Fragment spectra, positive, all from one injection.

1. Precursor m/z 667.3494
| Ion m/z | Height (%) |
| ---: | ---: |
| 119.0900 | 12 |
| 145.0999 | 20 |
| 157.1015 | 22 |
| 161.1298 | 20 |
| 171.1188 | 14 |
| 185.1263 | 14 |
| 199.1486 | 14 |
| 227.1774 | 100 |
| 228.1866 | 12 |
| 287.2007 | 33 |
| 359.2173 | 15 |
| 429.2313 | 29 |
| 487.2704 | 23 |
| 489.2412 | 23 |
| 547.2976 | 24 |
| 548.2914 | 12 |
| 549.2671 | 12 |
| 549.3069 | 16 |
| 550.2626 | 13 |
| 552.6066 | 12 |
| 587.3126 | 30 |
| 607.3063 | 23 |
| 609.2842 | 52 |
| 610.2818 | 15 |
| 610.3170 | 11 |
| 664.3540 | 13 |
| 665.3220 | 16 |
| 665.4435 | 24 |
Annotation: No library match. No formula scored well. Small ions: 157.1015 C12H13+. It comes off at 5.8 min.

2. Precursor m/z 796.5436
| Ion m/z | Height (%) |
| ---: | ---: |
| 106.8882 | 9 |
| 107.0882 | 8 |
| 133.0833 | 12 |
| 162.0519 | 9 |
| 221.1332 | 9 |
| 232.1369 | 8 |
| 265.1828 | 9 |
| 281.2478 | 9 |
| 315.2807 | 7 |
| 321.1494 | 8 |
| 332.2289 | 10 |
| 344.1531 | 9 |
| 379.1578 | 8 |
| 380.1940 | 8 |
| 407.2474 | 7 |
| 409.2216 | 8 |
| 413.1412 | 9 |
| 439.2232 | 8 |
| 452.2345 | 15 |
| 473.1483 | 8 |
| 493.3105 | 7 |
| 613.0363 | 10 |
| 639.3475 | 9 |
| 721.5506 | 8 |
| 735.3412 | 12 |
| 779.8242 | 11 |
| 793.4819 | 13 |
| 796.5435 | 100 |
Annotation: A weak lead: PC 34:2;O, C42H80NO9P, [M+Na]+. Another ion of the same compound would help confirm this. It comes off at 5.8 min.
Peak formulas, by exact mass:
162.0519 C7H9NNaO2+
221.1332 C17H17+
265.1828 C19H23N+•
281.2478 C18H33O2+
380.1940 C18H32NNaO4P+
439.2232 C21H37NaO6P+
452.2345 C18H40NNaO8P+
721.5506 C41H79NaO6P+ (loss of CHNO3)
796.5435 C42H80NNaO9P+ (precursor)

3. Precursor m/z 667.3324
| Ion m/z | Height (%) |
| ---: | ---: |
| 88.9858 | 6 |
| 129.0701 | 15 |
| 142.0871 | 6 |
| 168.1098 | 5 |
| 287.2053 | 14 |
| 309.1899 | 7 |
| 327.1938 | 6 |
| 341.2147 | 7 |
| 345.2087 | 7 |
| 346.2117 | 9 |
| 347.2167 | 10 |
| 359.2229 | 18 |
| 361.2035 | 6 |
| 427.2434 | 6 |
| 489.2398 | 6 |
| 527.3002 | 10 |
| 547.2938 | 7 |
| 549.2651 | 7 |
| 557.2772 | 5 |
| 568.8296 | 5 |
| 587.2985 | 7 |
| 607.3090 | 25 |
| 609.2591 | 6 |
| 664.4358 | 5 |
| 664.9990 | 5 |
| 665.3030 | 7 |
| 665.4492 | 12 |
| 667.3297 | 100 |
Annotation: Best ion formula, uncertain: C32H52NaO13+. A better scan would help confirm this. It comes off at 5.7 min.

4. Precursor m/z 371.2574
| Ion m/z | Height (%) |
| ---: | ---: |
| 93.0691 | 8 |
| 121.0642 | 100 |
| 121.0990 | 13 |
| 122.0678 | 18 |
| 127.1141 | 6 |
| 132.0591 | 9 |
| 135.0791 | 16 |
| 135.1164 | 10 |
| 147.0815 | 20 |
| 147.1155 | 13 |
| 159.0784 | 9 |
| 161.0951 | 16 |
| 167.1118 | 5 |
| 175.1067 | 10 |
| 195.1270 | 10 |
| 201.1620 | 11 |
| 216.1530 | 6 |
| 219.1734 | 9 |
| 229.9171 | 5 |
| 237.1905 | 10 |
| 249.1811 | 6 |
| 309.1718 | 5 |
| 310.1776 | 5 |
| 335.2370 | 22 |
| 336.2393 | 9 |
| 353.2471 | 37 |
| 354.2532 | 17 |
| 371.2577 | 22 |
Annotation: [M+H]+ of C24H34O3; best candidate, uncertain: 3-Oxochola-1,4-dien-24-oic Acid, CC(CCC(=O)O)C1CCC2C3CCC4=CC(=O)C=CC4(C)C3CCC12C. It comes off at 5.7 min.
Candidates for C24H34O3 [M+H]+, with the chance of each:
3-Oxochola-1,4-dien-24-oic Acid, CC(CCC(=O)O)C1CCC2C3CCC4=CC(=O)C=CC4(C)C3CCC12C, p=0.59
other, p=0.41
Peak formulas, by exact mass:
93.0691 C7H9+
121.0642 C8H9O+
135.0791 C9H11O+
135.1164 C10H15+
147.1155 C11H15+
161.0951 C11H13O+
219.1734 C15H23O+
335.2370 C24H31O+ (loss of 2 H2O)
353.2471 C24H33O2+ (loss of H2O)
371.2577 C24H35O3+ (precursor)

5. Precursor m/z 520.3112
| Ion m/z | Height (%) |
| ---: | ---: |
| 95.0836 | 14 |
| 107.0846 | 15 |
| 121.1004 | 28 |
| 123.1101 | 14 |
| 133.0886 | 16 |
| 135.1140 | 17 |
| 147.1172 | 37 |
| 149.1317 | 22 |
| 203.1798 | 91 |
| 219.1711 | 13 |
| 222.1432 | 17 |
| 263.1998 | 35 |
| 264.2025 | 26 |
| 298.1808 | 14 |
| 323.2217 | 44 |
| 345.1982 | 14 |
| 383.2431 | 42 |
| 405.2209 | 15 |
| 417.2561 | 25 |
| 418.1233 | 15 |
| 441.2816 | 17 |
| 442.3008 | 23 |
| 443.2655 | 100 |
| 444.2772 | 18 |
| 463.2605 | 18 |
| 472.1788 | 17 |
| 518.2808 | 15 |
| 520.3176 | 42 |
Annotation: Best ion formula, uncertain: C25H46NO10+. A better scan would help confirm this. It comes off at 5.9 min.
Peak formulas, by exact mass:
107.0846 C8H11+
121.1004 C9H13+
133.0886 C9H11N+•
147.1172 C11H15+
149.1317 C11H17+
203.1798 C15H23+
263.1998 C17H27O2+
323.2217 C19H31O4+
383.2431 C21H35O6+
441.2816 C24H41O7+ (loss of CH5NO3)
443.2655 C23H39O8+ (loss of C2H7NO2)
444.2772 C19H42NO10+ (loss of C6H4)

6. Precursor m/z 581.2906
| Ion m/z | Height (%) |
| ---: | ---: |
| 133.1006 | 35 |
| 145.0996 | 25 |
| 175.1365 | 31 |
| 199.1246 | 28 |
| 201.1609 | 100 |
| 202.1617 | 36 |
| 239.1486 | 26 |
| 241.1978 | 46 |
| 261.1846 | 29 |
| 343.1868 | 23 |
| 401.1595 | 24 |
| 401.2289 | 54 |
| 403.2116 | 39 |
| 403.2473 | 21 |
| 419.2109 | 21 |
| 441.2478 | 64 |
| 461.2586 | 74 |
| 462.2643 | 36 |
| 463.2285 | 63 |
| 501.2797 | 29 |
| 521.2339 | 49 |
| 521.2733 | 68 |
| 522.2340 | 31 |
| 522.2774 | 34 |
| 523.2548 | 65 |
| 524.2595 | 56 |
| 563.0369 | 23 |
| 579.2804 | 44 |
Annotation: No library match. No formula scored well. Mass differences fit C6H12O6 to 401.2289. Small ions: 133.1006 C10H13+. It comes off at 5.6 min.

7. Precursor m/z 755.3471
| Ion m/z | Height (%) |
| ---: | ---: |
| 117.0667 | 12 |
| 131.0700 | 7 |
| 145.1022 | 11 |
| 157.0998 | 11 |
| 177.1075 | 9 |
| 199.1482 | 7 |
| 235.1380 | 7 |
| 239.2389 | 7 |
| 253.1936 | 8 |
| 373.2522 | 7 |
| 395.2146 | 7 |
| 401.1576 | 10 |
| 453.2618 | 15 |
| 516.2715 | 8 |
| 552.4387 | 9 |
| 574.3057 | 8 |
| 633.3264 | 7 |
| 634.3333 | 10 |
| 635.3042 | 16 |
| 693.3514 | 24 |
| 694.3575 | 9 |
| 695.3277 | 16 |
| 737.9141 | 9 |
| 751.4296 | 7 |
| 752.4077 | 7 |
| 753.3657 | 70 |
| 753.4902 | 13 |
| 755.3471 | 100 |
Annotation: Best ion formula, uncertain: C35H56NaO16+. Another ion of the same compound would help confirm this. It comes off at 5.8 min.

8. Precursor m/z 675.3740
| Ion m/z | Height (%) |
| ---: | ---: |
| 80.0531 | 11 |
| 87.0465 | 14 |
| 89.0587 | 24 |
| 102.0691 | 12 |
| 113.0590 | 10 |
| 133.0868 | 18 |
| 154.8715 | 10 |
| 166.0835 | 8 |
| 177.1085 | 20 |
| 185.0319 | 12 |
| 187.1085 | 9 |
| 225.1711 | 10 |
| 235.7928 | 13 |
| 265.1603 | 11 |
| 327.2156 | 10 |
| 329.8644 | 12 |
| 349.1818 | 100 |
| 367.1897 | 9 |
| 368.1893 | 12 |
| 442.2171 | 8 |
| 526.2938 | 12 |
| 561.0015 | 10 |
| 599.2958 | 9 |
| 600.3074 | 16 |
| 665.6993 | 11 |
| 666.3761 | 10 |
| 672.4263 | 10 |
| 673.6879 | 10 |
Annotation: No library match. No formula scored well. Small ions: 89.0587 C4H9O2+. Possible markers: 89.0587 (polyethylene glycol unit). It comes off at 5.8 min.

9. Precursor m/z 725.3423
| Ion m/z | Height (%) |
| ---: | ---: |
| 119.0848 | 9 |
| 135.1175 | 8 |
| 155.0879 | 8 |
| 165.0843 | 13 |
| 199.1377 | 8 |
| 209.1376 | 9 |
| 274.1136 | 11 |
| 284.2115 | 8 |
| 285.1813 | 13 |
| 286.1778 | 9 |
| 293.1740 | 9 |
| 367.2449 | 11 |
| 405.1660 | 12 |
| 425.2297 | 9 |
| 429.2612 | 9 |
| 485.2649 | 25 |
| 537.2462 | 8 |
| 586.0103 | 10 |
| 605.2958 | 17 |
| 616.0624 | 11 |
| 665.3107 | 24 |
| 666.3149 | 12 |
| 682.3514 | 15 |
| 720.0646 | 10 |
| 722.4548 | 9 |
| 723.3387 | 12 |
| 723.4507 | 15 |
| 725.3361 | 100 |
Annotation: Best ion formula, uncertain: C36H53O15+. A better scan would help confirm this. It comes off at 5.6 min.

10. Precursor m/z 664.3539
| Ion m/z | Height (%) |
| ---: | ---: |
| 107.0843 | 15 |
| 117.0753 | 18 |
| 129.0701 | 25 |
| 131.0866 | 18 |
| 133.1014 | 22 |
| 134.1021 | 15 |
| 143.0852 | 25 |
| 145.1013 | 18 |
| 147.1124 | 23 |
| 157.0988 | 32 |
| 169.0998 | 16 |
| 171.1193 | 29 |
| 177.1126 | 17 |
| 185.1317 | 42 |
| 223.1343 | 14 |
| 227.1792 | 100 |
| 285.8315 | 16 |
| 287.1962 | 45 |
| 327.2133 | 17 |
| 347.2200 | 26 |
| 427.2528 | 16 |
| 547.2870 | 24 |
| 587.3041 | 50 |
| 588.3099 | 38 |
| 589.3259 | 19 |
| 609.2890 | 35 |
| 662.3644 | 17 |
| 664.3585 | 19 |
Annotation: Best ion formula, uncertain: C31H54NO14+. Another ion of the same compound would help confirm this. It comes off at 5.8 min.
Peak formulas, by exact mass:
107.0843 C8H11+
129.0701 C10H9+
133.1014 C10H13+
143.0852 C11H11+
145.1013 C11H13+
169.0998 C13H13+
185.1317 C14H17+
223.1343 C16H17N+•
227.1792 C17H23+
347.2200 C21H31O4+
427.2528 C19H39O10+
547.2870 C30H43O9+
587.3041 C29H47O12+ (loss of C2H7NO2)
588.3099 C29H48O12+•
664.3585 C31H54NO14+ (precursor)

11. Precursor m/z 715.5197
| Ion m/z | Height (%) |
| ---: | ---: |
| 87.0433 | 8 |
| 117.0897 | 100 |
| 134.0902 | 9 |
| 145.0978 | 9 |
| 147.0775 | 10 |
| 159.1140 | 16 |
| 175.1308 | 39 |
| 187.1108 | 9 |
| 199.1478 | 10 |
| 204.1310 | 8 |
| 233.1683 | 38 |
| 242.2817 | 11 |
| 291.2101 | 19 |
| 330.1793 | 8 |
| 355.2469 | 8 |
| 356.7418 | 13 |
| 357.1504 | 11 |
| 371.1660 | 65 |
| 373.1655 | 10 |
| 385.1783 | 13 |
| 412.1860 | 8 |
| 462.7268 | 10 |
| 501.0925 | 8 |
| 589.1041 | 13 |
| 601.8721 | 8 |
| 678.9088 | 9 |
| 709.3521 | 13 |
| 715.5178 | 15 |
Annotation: Best ion formula, uncertain: C36H75O13+. It comes off at 5.6 min.

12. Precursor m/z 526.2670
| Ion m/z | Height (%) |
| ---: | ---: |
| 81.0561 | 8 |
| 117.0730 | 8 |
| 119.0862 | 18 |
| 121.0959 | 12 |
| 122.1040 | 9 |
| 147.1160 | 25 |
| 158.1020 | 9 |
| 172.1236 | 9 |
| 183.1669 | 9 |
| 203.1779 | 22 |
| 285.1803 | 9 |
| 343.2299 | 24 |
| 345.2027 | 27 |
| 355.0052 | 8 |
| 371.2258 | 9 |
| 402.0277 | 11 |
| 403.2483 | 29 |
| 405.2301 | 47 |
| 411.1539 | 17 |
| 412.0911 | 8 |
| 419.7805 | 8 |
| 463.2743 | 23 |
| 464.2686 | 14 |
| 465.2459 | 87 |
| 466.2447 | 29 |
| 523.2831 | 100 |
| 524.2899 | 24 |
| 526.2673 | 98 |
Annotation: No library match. No formula scored well. Mass differences fit C2H4O2 to 466.2447. Small ions: 147.1160 C11H15+, 121.0959 C4H13N2O2+, 119.0862 C9H11+. It comes off at 5.9 min.

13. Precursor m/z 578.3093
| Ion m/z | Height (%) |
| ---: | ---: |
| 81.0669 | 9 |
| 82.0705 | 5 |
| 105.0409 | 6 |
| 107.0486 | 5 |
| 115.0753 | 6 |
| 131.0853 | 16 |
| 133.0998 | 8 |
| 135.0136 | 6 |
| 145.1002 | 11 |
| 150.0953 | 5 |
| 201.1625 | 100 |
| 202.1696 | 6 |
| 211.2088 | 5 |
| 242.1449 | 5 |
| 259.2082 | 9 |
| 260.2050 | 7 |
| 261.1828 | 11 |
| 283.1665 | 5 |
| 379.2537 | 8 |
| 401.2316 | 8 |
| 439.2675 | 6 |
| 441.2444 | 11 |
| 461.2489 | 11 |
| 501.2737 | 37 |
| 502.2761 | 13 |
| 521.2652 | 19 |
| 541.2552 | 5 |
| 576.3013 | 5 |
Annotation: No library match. No formula scored well. Small ions: 145.1002 C11H13+, 131.0853 C10H11+. It comes off at 5.7 min.

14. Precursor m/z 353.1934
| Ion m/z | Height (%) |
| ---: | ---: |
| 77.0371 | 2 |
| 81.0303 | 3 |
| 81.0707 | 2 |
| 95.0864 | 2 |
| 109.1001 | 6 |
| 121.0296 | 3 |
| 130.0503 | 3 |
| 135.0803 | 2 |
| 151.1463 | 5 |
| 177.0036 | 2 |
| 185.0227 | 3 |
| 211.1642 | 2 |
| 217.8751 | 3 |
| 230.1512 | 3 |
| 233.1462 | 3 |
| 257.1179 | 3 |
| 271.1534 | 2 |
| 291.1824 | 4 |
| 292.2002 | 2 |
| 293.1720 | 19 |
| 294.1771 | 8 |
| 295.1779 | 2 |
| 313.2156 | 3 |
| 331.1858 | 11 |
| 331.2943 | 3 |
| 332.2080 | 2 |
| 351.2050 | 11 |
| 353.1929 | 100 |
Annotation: Best ion formula, uncertain: C17H30NaO6+. It comes off at 5.6 min.

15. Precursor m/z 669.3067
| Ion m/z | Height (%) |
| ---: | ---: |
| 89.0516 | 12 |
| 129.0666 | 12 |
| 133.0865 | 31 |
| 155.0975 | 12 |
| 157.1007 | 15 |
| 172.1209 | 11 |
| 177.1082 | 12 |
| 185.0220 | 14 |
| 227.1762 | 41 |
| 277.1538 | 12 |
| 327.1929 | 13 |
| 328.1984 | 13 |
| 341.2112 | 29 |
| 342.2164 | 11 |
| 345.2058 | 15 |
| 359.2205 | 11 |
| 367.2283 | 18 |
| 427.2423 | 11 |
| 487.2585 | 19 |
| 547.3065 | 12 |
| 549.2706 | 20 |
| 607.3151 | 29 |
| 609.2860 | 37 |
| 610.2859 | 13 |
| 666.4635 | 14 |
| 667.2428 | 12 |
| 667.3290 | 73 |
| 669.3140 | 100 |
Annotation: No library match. No formula scored well. Mass differences fit C2H4O2 to 609.2860. Small ions: 157.1007 C12H13+, 133.0865 C6H13O3+. Possible markers: 133.0865 (polyethylene glycol unit). It comes off at 5.8 min.

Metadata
Species: Homo sapiens
Instrument: maXis
Study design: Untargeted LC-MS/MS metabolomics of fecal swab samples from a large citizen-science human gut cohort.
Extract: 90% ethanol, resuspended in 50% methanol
Clinical group: healthy
Material: feces
Title: AmericanGut3K dataset
